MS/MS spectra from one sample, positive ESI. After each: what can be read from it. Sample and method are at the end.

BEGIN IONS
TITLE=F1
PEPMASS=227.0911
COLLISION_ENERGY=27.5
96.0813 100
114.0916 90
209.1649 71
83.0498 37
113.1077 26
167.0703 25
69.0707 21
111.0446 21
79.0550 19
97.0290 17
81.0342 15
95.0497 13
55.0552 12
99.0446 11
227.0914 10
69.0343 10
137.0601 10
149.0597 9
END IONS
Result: Tentative composition C11H15O5+.

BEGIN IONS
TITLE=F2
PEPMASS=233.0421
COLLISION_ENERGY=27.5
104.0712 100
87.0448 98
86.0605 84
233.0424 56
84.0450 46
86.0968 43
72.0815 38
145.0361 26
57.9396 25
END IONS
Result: Fragments with one fitting formula: 104.0712 C4H10NO2+, 86.0605 C4H8NO+, 84.0450 C4H6NO+. Possible markers: 84.0450 (glutamate or glutamine fragment).

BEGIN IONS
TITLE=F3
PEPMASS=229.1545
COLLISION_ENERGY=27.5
229.1546 100 C11H21N2O3+ precursor
142.0863 24 C7H12NO2+
70.0659 15 C4H8N+ pyrrolinium (proline/pyrrolidine immonium)
60.0818 5 C3H10N+ protonated trimethylamine
124.0758 3 C7H10NO+
58.0659 3 C3H8N+
114.0551 2 C5H8NO2+
170.0811 1
END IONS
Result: Likely Tmap, CC(C(=O)N1CCCC1C(=O)[O-])[N+](C)(C)C (C11H21N2O3, [M]+). Likely class: Carboxylic acids and derivatives. Estimated probability 0.71.
Chance of each structure for C11H20N2O3 [M]+: Tmap, CC(C(=O)N1CCCC1C(=O)[O-])[N+](C)(C)C: 0.71 | other: 0.29

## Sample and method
Study organism: Coptis chinensis
Instrument: Q Exactive
Study: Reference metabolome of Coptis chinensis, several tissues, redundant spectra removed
